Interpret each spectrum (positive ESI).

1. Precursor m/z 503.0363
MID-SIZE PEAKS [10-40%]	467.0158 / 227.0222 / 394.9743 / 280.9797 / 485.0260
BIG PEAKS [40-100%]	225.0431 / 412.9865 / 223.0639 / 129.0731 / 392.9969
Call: Precursor loses H2O to 485.0260, 2 H2O to 467.0158. tR 10.2 min.

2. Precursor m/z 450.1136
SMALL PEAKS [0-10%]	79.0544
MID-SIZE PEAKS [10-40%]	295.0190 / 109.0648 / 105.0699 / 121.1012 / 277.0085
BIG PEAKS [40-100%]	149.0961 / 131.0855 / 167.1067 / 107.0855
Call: Candidate ion formulas, none certain: C28H17FNO4+ (score 0.17, explains 95%); C22H25ClNO5S+ (score 0.14, explains 100%). Fragments with one fitting formula: 149.0961 C10H13O+, 131.0855 C10H11+, 121.1012 C9H13+, 109.0648 C7H9O+, 107.0855 C8H11+, 105.0699 C8H9+, 79.0544 C6H7+. tR 10.5 min.

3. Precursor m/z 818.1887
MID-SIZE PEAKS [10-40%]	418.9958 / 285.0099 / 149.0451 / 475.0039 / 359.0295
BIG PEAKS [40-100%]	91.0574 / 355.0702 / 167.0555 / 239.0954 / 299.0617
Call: Reads as siloxane background ion. (p = 0.95). tR 12.3 min.

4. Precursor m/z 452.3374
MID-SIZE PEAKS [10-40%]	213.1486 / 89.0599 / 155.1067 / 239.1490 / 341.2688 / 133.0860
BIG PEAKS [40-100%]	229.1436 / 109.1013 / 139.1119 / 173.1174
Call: Ion formula probably C26H46NO5+. Another ion of the same compound would help confirm this. (p = 0.54). tR 11.6 min.
Peak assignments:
  341.2688: C20H37O4+
  229.1436: C12H21O4+
  213.1486: C12H21O3+
  173.1174: C9H17O3+
  155.1067: C9H15O2+
  139.1119: C9H15O+
  109.1013: C8H13+

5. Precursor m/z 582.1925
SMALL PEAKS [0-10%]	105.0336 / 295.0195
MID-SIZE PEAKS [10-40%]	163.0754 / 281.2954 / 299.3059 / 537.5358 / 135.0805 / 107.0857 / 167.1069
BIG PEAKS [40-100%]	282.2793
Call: Fragments with one fitting formula: 167.1069 C10H15O2+, 135.0805 C9H11O+, 107.0857 C8H11+. tR 11.1 min.

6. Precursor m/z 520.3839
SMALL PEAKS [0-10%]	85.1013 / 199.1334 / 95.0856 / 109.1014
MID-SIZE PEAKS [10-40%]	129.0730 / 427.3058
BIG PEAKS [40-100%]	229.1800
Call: Ion C27H54NO8+, likely [M+NH4]+ of C27H50O8; structure open. (p = 0.84). tR 11.2 min.
Peak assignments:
  427.3058: C24H43O6+
  229.1800: C13H25O3+
  85.1013: C6H13+

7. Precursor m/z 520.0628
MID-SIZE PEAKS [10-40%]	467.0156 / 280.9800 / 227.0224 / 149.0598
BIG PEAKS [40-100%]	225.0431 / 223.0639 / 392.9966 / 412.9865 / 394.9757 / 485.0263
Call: Precursor loses H2O + NH3 to 485.0263. tR 10.2 min.

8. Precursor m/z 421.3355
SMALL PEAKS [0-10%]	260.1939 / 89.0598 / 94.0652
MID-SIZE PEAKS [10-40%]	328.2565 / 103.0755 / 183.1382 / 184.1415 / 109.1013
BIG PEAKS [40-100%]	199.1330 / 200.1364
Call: Ion C22H46NO6+, likely [M+NH4]+ of C22H42O6; structure open. The selected precursor is its M+1 isotope peak. (p = 0.87). tR 11.1 min.

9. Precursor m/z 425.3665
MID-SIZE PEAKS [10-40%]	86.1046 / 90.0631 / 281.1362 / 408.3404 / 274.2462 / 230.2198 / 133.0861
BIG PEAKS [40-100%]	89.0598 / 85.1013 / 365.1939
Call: [M+NH4]+ of C22H46O6; a weak lead is Laureth-5, CCCCCCCCCCCCOCCOCCOCCOCCOCCO or something close to it. Class: Organooxygen compounds. The selected precursor is its M+1 isotope peak. (p = 0.66). tR 10.9 min.

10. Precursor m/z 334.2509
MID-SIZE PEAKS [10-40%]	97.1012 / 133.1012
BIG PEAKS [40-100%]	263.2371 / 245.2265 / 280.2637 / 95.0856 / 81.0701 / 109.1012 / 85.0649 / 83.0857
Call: Fragments with one fitting formula: 133.1012 C10H13+, 109.1012 C8H13+, 97.1012 C7H13+, 95.0856 C7H11+, 85.0649 C5H9O+, 83.0857 C6H11+, 81.0701 C6H9+. tR 10.5 min.

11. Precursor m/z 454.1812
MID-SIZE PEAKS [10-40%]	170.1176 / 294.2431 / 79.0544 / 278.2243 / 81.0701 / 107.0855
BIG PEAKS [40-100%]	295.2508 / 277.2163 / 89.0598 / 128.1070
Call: Candidate ion formulas, none certain: C22H33NO5PS+ (score 0.09, explains 100%). Fragments with one fitting formula: 170.1176 C9H16NO2+, 128.1070 C7H14NO+, 107.0855 C8H11+, 89.0598 C4H9O2+, 81.0701 C6H9+, 79.0544 C6H7+. Possible markers: 89.0598 (polyethylene glycol unit). tR 10.8 min.

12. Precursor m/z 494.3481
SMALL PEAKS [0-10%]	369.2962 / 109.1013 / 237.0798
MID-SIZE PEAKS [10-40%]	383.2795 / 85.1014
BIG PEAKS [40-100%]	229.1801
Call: Candidate ion formulas, none certain: C28H48NO6+ (score 0.65, explains 80%). If C28H48NO6+: fragment formulas: 383.2795 C22H39O5+, 229.1801 C13H25O3+, 109.1013 C8H13+, 85.1014 C6H13+. tR 11.5 min.

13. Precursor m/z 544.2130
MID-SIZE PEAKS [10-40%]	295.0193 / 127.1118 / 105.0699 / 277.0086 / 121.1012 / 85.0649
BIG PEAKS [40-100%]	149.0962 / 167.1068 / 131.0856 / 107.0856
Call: Fragments with one fitting formula: 167.1068 C10H15O2+, 149.0962 C10H13O+, 131.0856 C10H11+, 127.1118 C8H15O+, 121.1012 C9H13+, 107.0856 C8H11+, 105.0699 C8H9+, 85.0649 C5H9O+. tR 11.1 min.

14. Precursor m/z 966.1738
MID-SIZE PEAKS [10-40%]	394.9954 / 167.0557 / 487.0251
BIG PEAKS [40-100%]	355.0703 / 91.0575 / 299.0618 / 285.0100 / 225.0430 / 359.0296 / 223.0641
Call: Reads as siloxane background ion. (p = 0.95). tR 12.6 min.

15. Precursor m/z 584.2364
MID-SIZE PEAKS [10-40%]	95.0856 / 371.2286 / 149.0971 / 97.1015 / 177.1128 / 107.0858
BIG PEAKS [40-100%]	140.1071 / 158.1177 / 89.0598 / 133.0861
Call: Fragments with one fitting formula: 158.1177 C8H16NO2+, 140.1071 C8H14NO+, 133.0861 C6H13O3+, 107.0858 C8H11+, 97.1015 C7H13+, 95.0856 C7H11+, 89.0598 C4H9O2+. Possible markers: 133.0861 (polyethylene glycol unit), 89.0598 (polyethylene glycol unit). tR 11.5 min.

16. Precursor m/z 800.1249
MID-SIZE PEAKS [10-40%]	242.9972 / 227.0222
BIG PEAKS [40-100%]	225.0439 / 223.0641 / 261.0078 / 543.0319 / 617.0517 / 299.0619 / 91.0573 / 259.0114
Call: Reads as siloxane background ion. (p = 0.95). tR 12.8 min.

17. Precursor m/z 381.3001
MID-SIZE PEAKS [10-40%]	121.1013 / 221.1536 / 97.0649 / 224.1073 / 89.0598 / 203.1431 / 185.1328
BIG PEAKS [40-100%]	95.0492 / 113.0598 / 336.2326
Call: Ion formula probably C23H41O4+. (p = 0.88). tR 11.1 min.
Peak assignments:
  221.1536: C14H21O2+
  203.1431: C14H19O+
  185.1328: C14H17+
  121.1013: C9H13+
  113.0598: C6H9O2+
  97.0649: C6H9O+
  95.0492: C6H7O+

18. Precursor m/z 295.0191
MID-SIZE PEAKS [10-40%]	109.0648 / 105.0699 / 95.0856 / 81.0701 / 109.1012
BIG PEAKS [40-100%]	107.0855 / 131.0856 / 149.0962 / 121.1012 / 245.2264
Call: Fragments with one fitting formula: 81.0701 C6H9+. tR 10.6 min.

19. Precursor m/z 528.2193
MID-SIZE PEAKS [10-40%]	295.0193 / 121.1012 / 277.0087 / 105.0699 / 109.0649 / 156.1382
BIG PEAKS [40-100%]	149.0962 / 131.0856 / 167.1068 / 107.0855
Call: Candidate ion formulas, none certain: C23H34N3O11+ (score 0.38, explains 97%). Fragments with one fitting formula: 167.1068 C10H15O2+, 156.1382 C9H18NO+, 149.0962 C10H13O+, 131.0856 C10H11+, 121.1012 C9H13+, 109.0649 C7H9O+, 107.0855 C8H11+, 105.0699 C8H9+. tR 11.2 min.

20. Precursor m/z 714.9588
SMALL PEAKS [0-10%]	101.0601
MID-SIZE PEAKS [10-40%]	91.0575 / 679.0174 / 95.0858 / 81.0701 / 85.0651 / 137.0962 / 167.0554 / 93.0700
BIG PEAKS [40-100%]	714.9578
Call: Fragments with one fitting formula: 137.0962 C9H13O+, 101.0601 C5H9O2+, 95.0858 C7H11+, 93.0700 C7H9+, 85.0651 C5H9O+, 81.0701 C6H9+. tR 10.4 min.

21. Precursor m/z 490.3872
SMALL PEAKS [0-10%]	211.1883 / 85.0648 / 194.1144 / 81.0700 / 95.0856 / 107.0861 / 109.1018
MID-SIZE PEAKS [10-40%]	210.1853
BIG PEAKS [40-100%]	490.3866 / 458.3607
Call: Ion formula probably C28H53NNaO4+. Another ion of the same compound would help confirm this. (p = 0.80). tR 11.5 min.
Peak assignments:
  490.3866: C28H53NNaO4+ precursor
  458.3607: C27H49NNaO3+
  210.1853: C13H24NO+
  194.1144: C9H17NNaO2+
  85.0648: C5H9O+
  81.0700: C6H9+

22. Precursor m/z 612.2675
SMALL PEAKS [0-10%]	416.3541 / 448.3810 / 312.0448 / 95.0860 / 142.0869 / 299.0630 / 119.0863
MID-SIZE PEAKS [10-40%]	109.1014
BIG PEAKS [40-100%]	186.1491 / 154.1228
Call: Fragments with one fitting formula: 154.1228 C9H16NO+, 109.1014 C8H13+. tR 12.1 min.

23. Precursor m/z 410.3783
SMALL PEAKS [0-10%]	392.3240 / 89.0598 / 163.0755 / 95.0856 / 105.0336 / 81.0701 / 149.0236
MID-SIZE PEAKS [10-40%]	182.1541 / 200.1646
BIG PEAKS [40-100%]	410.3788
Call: Fragments with one fitting formula: 95.0856 C7H11+, 89.0598 C4H9O2+, 81.0701 C6H9+. tR 10.6 min.

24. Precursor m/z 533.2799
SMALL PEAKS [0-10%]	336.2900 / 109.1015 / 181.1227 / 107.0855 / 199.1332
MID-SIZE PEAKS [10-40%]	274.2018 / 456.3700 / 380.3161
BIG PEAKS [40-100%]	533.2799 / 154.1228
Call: Fragments with one fitting formula: 154.1228 C9H16NO+, 109.1015 C8H13+, 107.0855 C8H11+. tR 11.1 min.

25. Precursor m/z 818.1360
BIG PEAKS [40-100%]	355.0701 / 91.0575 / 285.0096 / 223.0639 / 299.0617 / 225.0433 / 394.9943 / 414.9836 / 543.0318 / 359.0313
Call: Reads as siloxane background ion. (p = 0.95). tR 11.5 min.

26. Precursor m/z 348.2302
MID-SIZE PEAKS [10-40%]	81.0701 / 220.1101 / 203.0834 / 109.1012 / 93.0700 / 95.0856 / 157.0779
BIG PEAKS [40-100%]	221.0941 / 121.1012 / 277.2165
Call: Fragments with one fitting formula: 121.1012 C9H13+, 109.1012 C8H13+, 95.0856 C7H11+, 93.0700 C7H9+, 81.0701 C6H9+. tR 10.1 min.

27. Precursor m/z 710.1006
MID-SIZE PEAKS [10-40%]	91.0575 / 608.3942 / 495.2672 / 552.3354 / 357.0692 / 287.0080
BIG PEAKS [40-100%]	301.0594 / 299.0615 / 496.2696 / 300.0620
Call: Unassigned. tR 11.7 min.

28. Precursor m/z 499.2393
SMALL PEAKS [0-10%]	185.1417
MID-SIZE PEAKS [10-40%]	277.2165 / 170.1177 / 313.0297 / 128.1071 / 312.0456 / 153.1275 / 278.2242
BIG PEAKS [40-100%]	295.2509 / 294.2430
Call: Fragments with one fitting formula: 170.1177 C9H16NO2+, 153.1275 C10H17O+, 128.1071 C7H14NO+. tR 10.8 min.

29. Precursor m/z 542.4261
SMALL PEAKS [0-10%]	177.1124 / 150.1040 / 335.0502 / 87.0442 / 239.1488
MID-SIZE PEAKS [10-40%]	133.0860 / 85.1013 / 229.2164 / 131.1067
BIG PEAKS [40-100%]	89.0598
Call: [M+NH4]+ of C27H56O9; a weak lead is CCCCCCCCCCCOCCOCCOCCOCCOCCOCCOCCOCCO or something close to it. (p = 0.51). tR 10.6 min.
Peak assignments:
  239.1488: C10H23O6+
  229.2164: C14H29O2+
  177.1124: C8H17O4+
  133.0860: C6H13O3+
  131.1067: C7H15O2+
  89.0598: C4H9O2+
  87.0442: C4H7O2+
  85.1013: C6H13+

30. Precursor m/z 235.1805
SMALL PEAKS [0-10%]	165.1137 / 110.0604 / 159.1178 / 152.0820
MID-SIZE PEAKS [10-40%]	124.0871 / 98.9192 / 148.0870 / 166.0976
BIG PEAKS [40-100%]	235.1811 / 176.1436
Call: Ion formula probably C14H23N2O+. (p = 0.55). tR 13.1 min.
Peak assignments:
  235.1811: C14H23N2O+ precursor
  176.1436: C12H18N+
  159.1178: C12H15+
  110.0604: C6H8NO+

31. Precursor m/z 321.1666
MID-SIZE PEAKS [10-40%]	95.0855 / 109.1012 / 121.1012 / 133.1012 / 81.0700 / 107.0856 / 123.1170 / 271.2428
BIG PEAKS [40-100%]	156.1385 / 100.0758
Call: Ion formula probably C16H26NaO5+. Another ion of the same compound would help confirm this. (p = 0.73). tR 10.7 min.
Peak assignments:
  133.1012: C10H13+
  123.1170: C9H15+
  121.1012: C9H13+
  109.1012: C8H13+
  107.0856: C8H11+
  95.0855: C7H11+
  81.0700: C6H9+

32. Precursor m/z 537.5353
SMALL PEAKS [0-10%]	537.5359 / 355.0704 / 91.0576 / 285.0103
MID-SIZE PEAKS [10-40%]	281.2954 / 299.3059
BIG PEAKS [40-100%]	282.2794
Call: Likely N-[2-(hexadecanoylamino)ethyl]hexadecanamide, CCCCCCCCCCCCCCCC(=O)NCCNC(=O)CCCCCCCCCCCCCCC or a close isomer (C34H68N2O2, [M+H]+). Class: Fatty Acyls. (p = 0.72). tR 11.3 min.
Structure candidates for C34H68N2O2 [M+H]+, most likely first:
  N-[2-(hexadecanoylamino)ethyl]hexadecanamide, CCCCCCCCCCCCCCCC(=O)NCCNC(=O)CCCCCCCCCCCCCCC 0.72
  2-hexyl-N-[2-(2-hexyldecanoylamino)ethyl]decanamide, CCCCCCCCC(CCCCCC)C(=O)NCCNC(=O)C(CCCCCC)CCCCCCCC 0.04
  none of these 0.24
Peak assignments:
  537.5359: C34H69N2O2+ precursor
  299.3059: C18H39N2O+
  282.2794: C18H36NO+
  281.2954: C18H37N2+

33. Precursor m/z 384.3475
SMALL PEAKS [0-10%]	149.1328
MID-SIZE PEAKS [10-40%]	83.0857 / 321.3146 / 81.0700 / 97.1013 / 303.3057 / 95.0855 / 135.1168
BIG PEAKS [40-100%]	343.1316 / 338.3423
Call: Ion C23H46NO3+, likely [M+H]+ of C23H45NO3; structure open. (p = 0.89). tR 11.5 min.
Structure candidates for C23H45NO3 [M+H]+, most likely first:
  23-amino-23-oxotricosanoic acid, NC(=O)CCCCCCCCCCCCCCCCCCCCCC(=O)O 0.14
  none of these 0.86
Peak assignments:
  338.3423: C22H44NO+
  321.3146: C22H41O+
  303.3057: C22H39+
  149.1328: C11H17+
  135.1168: C10H15+
  97.1013: C7H13+
  95.0855: C7H11+
  83.0857: C6H11+
  81.0700: C6H9+

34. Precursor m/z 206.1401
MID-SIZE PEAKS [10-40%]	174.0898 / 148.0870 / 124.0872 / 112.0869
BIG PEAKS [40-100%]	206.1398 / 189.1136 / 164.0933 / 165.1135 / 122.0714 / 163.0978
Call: Composition C10H16N5+; not identified further. A better scan would help confirm this. (p = 0.95). tR 12.8 min.
Peak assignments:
  206.1398: C10H16N5+ precursor
  189.1136: C10H13N4+
  174.0898: C9H10N4+•
  165.1135: C8H13N4+
  164.0933: C7H10N5+
  163.0978: C8H11N4+
  148.0870: C8H10N3+
  124.0872: C6H10N3+
  122.0714: C6H8N3+
  112.0869: C5H10N3+

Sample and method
Source given for the study: environmental samples
Mass spectrometer: Q Exactive
Study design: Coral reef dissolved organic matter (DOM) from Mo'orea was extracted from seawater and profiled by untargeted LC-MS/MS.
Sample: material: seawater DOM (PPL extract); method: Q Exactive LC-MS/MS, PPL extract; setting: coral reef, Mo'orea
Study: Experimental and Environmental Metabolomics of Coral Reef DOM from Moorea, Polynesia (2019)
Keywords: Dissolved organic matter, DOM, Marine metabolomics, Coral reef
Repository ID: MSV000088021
